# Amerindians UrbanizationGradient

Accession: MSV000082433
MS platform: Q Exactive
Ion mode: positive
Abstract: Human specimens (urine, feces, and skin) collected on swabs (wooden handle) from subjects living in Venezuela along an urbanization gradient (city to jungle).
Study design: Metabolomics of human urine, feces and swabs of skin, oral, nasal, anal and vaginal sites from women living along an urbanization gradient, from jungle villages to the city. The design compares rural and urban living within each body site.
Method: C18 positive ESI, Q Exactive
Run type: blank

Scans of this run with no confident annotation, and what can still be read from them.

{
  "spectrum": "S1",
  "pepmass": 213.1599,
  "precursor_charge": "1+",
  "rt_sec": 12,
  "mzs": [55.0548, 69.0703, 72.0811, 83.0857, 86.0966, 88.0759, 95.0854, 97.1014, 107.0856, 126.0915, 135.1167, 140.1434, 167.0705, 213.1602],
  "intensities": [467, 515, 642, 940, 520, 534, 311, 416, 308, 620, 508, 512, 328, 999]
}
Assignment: Ranked ion formulas (unconfirmed): C11H21N2O2+ (88% of fragment height). Under C11H21N2O2+: peaks explained: 140.1434 C9H18N+, 135.1167 C10H15+, 126.0915 C7H12NO+, 107.0856 C8H11+, 97.1014 C7H13+, 95.0854 C7H11+, 88.0759 C4H10NO+, 86.0966 C5H12N+, 83.0857 C6H11+, 72.0811 C4H10N+, 69.0703 C5H9+, 55.0548 C4H7+. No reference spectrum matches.

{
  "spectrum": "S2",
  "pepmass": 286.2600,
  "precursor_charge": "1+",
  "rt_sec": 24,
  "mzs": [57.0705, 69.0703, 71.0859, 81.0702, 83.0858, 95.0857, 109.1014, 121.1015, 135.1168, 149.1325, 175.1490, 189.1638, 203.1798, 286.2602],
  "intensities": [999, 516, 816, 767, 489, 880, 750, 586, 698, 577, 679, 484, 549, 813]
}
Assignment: Low-mass fragments fit 83.0858 C6H11+, 81.0702 C6H9+, 71.0859 C5H11+, 69.0703 C5H9+, 57.0705 C4H9+. No confident formula. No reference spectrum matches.

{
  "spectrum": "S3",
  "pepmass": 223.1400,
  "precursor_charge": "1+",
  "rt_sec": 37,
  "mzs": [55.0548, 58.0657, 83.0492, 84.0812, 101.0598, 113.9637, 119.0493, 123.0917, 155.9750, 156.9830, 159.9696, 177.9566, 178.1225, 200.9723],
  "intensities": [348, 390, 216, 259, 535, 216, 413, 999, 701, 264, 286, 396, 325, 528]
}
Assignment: Low-mass fragments fit 58.0657 C3H8N+. No confident formula. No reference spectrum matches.

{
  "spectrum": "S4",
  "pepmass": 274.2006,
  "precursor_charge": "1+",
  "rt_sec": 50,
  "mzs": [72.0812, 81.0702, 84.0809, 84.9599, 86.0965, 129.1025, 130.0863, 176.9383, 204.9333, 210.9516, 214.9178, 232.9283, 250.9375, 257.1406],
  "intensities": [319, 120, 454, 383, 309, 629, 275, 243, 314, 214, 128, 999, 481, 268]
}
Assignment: Low-mass fragments fit 86.0965 C5H12N+, 84.0809 C5H10N+, 81.0702 C6H9+, 72.0812 C4H10N+. No confident formula. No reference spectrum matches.

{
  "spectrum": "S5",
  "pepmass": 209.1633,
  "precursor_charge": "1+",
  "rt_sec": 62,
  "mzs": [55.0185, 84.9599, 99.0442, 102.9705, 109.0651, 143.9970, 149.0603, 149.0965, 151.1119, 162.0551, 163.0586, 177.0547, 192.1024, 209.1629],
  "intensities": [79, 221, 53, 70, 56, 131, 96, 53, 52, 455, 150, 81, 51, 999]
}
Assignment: Low-mass fragments fit 149.0965 C10H13O+, 109.0651 C7H9O+. No confident formula. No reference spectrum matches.

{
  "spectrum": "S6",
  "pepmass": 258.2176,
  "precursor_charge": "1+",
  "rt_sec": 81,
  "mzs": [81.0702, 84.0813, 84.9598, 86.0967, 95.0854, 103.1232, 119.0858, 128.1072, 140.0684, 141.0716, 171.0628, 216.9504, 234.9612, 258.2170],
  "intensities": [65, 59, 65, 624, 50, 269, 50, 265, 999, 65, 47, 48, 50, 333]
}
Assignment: Likely formula C13H27N3O2 ([M+H]+, ion C13H28N3O2+). Class: Carboxylic acids and derivatives. A better scan would help confirm this. Confidence 0.88.
Possible structures for C13H27N3O2 [M+H]+ (probability): CC(=O)NC(CC(C)C)C(=O)NCCCCCN (in silico), p=8%; CCC(C)C(NC(C)=O)C(=O)NCCCCCN (in silico), p=6%; other, p=86%
Fragment ions: 81.0702: C6H9+; 84.0813: C5H10N+; 86.0967: C5H12N+; 95.0854: C7H11+; 103.1232: C5H15N2+; 119.0858: C9H11+; 128.1072: C7H14NO+; 258.2170: C13H28N3O2+ (precursor)

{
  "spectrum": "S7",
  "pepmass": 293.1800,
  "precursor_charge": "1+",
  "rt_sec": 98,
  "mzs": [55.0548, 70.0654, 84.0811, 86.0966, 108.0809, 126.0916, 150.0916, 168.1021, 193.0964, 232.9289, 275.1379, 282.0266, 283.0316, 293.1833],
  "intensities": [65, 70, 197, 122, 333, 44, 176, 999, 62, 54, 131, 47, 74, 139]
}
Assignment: Low-mass fragments fit 108.0809 C7H10N+, 86.0966 C5H12N+, 84.0811 C5H10N+, 70.0654 C4H8N+, 55.0548 C4H7+. Ranked ion formulas (unconfirmed): C11H25N4O5+ (76% of fragment height). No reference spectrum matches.

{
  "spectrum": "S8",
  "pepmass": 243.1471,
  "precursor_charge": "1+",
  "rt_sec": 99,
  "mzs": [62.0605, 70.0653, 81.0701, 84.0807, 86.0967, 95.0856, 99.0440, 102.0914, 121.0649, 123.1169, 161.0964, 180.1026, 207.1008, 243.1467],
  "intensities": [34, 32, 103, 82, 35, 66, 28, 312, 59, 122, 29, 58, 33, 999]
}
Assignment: Likely formula C13H20N2O ([M+Na]+, ion C13H20N2NaO+). Another ion of the same compound would help confirm this. Confidence 0.80.
Fragment ions: 62.0605: C2H8NO+; 70.0653: C4H8N+; 81.0701: C6H9+; 84.0807: C5H10N+; 86.0967: C5H12N+; 95.0856: C7H11+; 102.0914: C5H12NO+; 121.0649: C8H9O+; 123.1169: C9H15+; 161.0964: C11H13O+ loss of C2H7N2Na; 243.1467: C13H20N2NaO+ (precursor)

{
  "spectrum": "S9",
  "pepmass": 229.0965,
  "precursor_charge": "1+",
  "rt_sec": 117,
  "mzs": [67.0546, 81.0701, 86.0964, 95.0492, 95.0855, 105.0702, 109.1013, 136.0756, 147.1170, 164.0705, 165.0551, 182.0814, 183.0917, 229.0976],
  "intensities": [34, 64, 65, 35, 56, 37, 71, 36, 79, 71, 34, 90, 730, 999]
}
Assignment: Tentative composition C13H13N2O2+. Confidence 0.79.
Fragment ions: 67.0546: C5H7+; 81.0701: C6H9+; 95.0492: C6H7O+; 105.0702: C8H9+; 136.0756: C8H10NO+ loss of C5H3NO; 164.0705: C9H10NO2+ loss of C4H3N; 183.0917: C12H11N2+ loss of CH2O2; 229.0976: C13H13N2O2+ (precursor)

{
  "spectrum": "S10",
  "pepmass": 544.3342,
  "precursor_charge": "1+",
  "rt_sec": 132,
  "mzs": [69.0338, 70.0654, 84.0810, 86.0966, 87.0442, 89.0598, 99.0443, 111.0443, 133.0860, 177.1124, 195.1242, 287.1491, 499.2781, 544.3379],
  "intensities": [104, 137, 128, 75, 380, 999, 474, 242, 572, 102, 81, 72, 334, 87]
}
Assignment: Tentative composition C24H50NO12+. Confidence 0.75.
Fragment ions: 69.0338: C4H5O+; 87.0442: C4H7O2+; 89.0598: C4H9O2+; 99.0443: C5H7O2+; 111.0443: C6H7O2+; 133.0860: C6H13O3+; 177.1124: C8H17O4+; 287.1491: C14H23O6+; 499.2781: C22H43O12+ loss of C2H7N; 544.3379: C24H50NO12+ (precursor)

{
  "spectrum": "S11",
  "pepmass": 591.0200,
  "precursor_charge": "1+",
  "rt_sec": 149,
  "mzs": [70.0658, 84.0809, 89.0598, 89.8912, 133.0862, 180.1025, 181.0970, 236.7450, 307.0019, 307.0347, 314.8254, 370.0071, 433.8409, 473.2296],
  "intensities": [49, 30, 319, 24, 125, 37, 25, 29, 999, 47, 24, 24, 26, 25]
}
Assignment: [2M+Na]+ of C10H9ClN4O2S; best candidate, uncertain: Sulfachloropyridazine, Nc1ccc(S(=O)(=O)Nc2ccc(Cl)nn2)cc1. Another ion of the same compound would help confirm this. Confidence 0.65.
Fragment ions: 70.0658: C4H8N+

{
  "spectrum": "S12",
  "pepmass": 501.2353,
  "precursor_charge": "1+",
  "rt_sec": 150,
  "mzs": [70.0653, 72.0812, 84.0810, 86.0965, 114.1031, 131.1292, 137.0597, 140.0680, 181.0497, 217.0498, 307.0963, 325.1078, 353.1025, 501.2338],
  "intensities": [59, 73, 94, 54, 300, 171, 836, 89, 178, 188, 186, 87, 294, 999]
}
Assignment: Tentative composition C25H33N4O7+. Confidence 0.69.
Fragment ions: 70.0653: C4H8N+; 72.0812: C4H10N+; 84.0810: C5H10N+; 86.0965: C5H12N+; 114.1031: C5H12N3+; 131.1292: C5H15N4+; 137.0597: C8H9O2+; 181.0497: C9H9O4+; 307.0963: C19H15O4+; 325.1078: C19H17O5+; 353.1025: C20H17O6+; 501.2338: C25H33N4O7+ (precursor)

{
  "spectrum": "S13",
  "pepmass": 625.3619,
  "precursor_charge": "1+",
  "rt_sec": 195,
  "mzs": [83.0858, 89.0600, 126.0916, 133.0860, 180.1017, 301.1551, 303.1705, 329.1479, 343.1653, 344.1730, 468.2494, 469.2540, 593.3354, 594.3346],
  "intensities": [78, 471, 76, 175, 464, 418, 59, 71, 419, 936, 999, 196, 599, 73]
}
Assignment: Likely formula C34H48N4O7 ([M+H]+, ion C34H49N4O7+). A better scan would help confirm this. Confidence 0.82.
Fragment ions: 83.0858: C6H11+; 126.0916: C7H12NO+; 180.1017: C10H14NO2+; 301.1551: C17H21N2O3+; 303.1705: C17H23N2O3+; 343.1653: C19H23N2O4+; 344.1730: C19H24N2O4+•; 468.2494: C26H34N3O5+; 593.3354: C33H45N4O6+ loss of CH4O

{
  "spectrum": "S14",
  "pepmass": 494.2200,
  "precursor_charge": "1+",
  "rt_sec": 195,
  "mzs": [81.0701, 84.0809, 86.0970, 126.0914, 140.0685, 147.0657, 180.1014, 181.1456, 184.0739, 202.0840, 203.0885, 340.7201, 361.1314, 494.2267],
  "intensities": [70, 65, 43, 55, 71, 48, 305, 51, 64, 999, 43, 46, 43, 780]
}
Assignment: Low-mass fragments fit 84.0809 C5H10N+, 81.0701 C6H9+. No confident formula. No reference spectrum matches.

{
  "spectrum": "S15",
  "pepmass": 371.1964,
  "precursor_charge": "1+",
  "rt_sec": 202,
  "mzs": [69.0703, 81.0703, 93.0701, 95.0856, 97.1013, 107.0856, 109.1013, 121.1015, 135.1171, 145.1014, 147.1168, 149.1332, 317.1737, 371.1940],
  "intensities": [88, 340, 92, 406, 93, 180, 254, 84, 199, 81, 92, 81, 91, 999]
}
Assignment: Ranked ion formulas (unconfirmed): C21H27N2O4+ (100% of fragment height). The first would be C21H26N2O4 as [M+H]+. Under C21H27N2O4+: assigned ions: 317.1737 C19H25O4+, 149.1332 C11H17+, 147.1168 C11H15+, 145.1014 C11H13+, 135.1171 C10H15+, 109.1013 C8H13+, 107.0856 C8H11+, 97.1013 C7H13+, 95.0856 C7H11+, 93.0701 C7H9+, 81.0703 C6H9+, 69.0703 C5H9+. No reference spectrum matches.

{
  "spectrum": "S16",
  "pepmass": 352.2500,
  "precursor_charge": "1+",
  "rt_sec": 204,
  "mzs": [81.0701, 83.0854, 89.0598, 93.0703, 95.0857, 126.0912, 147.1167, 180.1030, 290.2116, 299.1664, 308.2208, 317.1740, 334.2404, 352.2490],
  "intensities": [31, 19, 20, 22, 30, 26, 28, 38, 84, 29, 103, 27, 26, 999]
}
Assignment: Tentative composition C20H34NO4+. This spectrum alone may not be enough to confirm it. Confidence 0.62.
Fragment ions: 81.0701: C6H9+; 83.0854: C6H11+; 93.0703: C7H9+; 95.0857: C7H11+; 147.1167: C11H15+; 180.1030: C10H14NO2+; 290.2116: C18H28NO2+ loss of C2H6O2; 308.2208: C18H30NO3+ loss of C2H4O; 352.2490: C20H34NO4+ (precursor)

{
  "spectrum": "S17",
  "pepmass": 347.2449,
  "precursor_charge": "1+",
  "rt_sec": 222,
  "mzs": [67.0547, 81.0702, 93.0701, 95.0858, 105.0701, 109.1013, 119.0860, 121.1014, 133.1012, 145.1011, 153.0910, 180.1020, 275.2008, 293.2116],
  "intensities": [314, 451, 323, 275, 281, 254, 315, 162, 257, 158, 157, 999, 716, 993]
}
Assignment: Ion formula C18H35O6+; adduct and structure open. Class: Fatty Acyls. Confidence 1.00.
Fragment ions: 67.0547: C5H7+; 81.0702: C6H9+; 93.0701: C7H9+; 95.0858: C7H11+; 105.0701: C8H9+; 109.1013: C8H13+; 119.0860: C9H11+; 133.1012: C10H13+; 145.1011: C11H13+; 153.0910: C9H13O2+; 275.2008: C18H27O2+ loss of H8O4; 293.2116: C18H29O3+ loss of 3 H2O

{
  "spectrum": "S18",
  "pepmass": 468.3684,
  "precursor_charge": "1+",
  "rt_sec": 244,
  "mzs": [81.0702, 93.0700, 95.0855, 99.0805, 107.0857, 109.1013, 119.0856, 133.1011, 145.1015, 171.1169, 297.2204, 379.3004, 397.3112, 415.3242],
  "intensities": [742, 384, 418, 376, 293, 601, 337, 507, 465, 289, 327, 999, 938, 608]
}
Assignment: Likely formula C27H46O5 ([M+NH4]+, ion C27H50NO5+). Class: Steroids and steroid derivatives. Confidence 0.90.
Fragment ions: 81.0702: C6H9+; 93.0700: C7H9+; 95.0855: C7H11+; 99.0805: C6H11O+; 107.0857: C8H11+; 109.1013: C8H13+; 119.0856: C9H11+; 133.1011: C10H13+; 145.1015: C11H13+; 171.1169: C13H15+; 379.3004: C27H39O+ loss of H11NO4; 397.3112: C27H41O2+ loss of H9NO3

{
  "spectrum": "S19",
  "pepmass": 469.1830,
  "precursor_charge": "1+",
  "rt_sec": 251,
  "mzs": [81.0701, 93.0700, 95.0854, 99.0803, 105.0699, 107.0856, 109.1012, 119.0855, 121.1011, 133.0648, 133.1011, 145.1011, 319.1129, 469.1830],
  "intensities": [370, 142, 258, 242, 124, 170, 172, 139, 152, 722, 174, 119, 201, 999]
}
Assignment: Likely formula C24H30O8 ([M+Na]+, ion C24H30NaO8+). Another ion of the same compound would help confirm this. Confidence 0.75.
Fragment ions: 81.0701: C6H9+; 93.0700: C7H9+; 95.0854: C7H11+; 99.0803: C6H11O+; 105.0699: C8H9+; 107.0856: C8H11+; 109.1012: C8H13+; 119.0855: C9H11+; 133.0648: C9H9O+; 133.1011: C10H13+; 145.1011: C11H13+; 469.1830: C24H30NaO8+ (precursor)

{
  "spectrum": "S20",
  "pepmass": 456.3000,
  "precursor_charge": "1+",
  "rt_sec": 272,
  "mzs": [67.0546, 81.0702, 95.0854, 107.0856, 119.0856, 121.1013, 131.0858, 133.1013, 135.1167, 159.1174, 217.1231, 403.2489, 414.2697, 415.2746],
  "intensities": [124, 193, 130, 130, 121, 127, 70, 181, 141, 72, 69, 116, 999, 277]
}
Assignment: Low-mass fragments fit 159.1174 C12H15+, 135.1167 C10H15+, 133.1013 C10H13+, 131.0858 C10H11+, 119.0856 C9H11+, 107.0856 C8H11+, 95.0854 C7H11+, 81.0702 C6H9+, 67.0546 C5H7+. No confident formula. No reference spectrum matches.

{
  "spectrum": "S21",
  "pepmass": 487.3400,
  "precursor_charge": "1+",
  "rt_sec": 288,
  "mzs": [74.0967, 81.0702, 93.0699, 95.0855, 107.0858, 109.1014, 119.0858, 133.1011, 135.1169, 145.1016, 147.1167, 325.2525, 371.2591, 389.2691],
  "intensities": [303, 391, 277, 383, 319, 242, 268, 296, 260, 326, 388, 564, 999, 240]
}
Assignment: Tentative composition C30H47O5+. Confidence 0.80.
Fragment ions: 81.0702: C6H9+; 93.0699: C7H9+; 95.0855: C7H11+; 107.0858: C8H11+; 109.1014: C8H13+; 119.0858: C9H11+; 133.1011: C10H13+; 135.1169: C10H15+; 145.1016: C11H13+; 147.1167: C11H15+; 325.2525: C23H33O+; 371.2591: C24H35O3+; 389.2691: C24H37O4+ loss of C6H10O

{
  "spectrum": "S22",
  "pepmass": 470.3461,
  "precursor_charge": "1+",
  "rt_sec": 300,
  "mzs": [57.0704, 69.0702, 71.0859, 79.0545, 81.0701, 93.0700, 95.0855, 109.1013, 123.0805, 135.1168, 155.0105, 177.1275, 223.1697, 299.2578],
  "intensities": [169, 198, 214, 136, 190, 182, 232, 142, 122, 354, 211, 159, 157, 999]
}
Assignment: Low-mass fragments fit 135.1168 C10H15+, 109.1013 C8H13+, 95.0855 C7H11+, 93.0700 C7H9+, 81.0701 C6H9+, 79.0545 C6H7+, 71.0859 C5H11+, 69.0702 C5H9+, 57.0704 C4H9+. Ranked ion formulas (unconfirmed): C26H48NO6+ (87% of fragment height). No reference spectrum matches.

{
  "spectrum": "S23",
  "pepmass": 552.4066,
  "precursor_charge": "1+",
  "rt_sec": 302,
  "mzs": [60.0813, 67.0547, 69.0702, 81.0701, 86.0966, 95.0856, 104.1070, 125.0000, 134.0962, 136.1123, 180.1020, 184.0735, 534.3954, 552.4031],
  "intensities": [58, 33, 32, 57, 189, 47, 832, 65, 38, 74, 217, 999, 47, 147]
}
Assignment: Likely formula C28H58NO7P ([M+H]+, ion C28H59NO7P+). Class: Glycerophospholipids. Confidence 0.95.
Fragment ions: 60.0813: C3H10N+; 81.0701: C6H9+; 86.0966: C5H12N+; 95.0856: C7H11+; 104.1070: C5H14NO+; 125.0000: C2H6O4P+; 136.1123: C9H14N+; 180.1020: C10H14NO2+; 184.0735: C5H15NO4P+; 534.3954: C28H57NO6P+ loss of H2O; 552.4031: C28H59NO7P+ (precursor)

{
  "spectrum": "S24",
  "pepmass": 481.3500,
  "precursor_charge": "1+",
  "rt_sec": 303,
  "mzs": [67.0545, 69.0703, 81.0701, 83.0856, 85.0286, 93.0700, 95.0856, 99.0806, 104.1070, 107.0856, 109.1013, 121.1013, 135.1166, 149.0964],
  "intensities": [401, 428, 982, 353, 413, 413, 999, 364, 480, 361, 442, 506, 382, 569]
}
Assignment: Likely formula C28H48O6 ([M+H]+, ion C28H49O6+). Confidence 0.70.
Possible structures for C28H48O6 [M+H]+ (probability): Brassinolide, CC(C)C(C)C(O)C(O)C(C)C1CCC2C3COC(=O)C4CC(O)C(O)CC4(C)C3CCC12C, p=6%; CC1C=C(CCCCCCCCCCCCC(O)C2CCC(C3CCC(C(C)O)O3)O2)C(=O)O1, p=4%; other, p=90%
Fragment ions: 67.0545: C5H7+; 69.0703: C5H9+; 81.0701: C6H9+; 83.0856: C6H11+; 85.0286: C4H5O2+; 93.0700: C7H9+; 95.0856: C7H11+; 99.0806: C6H11O+; 107.0856: C8H11+; 109.1013: C8H13+; 135.1166: C10H15+; 149.0964: C10H13O+

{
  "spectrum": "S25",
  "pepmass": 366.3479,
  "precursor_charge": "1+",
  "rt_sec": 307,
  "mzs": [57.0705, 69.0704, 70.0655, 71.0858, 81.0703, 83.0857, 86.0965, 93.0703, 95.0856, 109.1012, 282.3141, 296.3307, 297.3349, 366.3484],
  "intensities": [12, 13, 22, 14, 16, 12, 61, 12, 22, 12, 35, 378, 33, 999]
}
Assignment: Low-mass fragments fit 95.0856 C7H11+, 86.0965 C5H12N+, 70.0655 C4H8N+. Ranked ion formulas (unconfirmed): C22H44N3O+ (91% of fragment height). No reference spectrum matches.

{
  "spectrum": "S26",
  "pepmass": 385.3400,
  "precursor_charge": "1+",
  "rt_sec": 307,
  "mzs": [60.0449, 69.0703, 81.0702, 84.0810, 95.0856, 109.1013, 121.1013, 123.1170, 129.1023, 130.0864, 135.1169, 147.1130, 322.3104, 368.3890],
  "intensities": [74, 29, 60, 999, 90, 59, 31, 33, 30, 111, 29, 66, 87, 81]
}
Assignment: Likely formula C22H44N2O3 ([M+H]+, ion C22H45N2O3+). Class: Carboxylic acids and derivatives. Confidence 0.94.
Possible structures for C22H44N2O3 [M+H]+ (probability): 2-amino-6-(hexadecanoylamino)hexanoic acid, CCCCCCCCCCCCCCCC(=O)NCCCCC(N)C(=O)O, p=18%; Lys-C16:0, CCCCCCCCCCCCCCCC(=O)NC(CCCCN)C(=O)O, p=12%; other, p=70%
Fragment ions: 60.0449: C2H6NO+; 81.0702: C6H9+; 84.0810: C5H10N+; 95.0856: C7H11+; 109.1013: C8H13+; 130.0864: C6H12NO2+; 147.1130: C6H15N2O2+; 322.3104: C21H40NO+ loss of CH5NO2

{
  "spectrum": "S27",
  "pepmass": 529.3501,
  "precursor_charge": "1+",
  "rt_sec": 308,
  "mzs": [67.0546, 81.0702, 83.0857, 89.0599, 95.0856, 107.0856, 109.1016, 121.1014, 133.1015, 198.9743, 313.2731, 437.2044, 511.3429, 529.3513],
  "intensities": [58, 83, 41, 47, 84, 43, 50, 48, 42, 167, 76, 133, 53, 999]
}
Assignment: Low-mass fragments fit 133.1015 C10H13+, 109.1016 C8H13+, 107.0856 C8H11+, 95.0856 C7H11+, 89.0599 C4H9O2+, 83.0857 C6H11+, 81.0702 C6H9+, 67.0546 C5H7+. No confident formula. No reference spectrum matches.

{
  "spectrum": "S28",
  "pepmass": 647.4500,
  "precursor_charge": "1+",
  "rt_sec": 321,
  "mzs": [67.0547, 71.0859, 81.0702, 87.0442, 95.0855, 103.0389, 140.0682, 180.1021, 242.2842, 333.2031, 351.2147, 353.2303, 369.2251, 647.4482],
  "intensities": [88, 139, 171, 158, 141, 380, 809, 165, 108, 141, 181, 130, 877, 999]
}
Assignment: Tentative composition C36H64NaO8+. Confidence 0.53.
Fragment ions: 67.0547: C5H7+; 71.0859: C5H11+; 81.0702: C6H9+; 87.0442: C4H7O2+; 95.0855: C7H11+; 103.0389: C4H7O3+; 333.2031: C18H30NaO4+; 351.2147: C18H32NaO5+; 353.2303: C18H34NaO5+; 369.2251: C18H34NaO6+; 647.4482: C36H64NaO8+ (precursor)

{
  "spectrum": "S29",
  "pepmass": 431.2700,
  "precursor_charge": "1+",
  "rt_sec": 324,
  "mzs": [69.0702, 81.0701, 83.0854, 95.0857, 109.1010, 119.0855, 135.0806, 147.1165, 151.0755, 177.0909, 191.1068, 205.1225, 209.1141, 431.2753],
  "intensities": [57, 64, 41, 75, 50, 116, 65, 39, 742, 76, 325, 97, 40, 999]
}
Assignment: Low-mass fragments fit 147.1165 C11H15+, 119.0855 C9H11+, 109.1010 C8H13+, 95.0857 C7H11+, 83.0854 C6H11+, 81.0701 C6H9+, 69.0702 C5H9+. Ranked ion formulas (unconfirmed): C28H35N2O2+ (93% of fragment height). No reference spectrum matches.
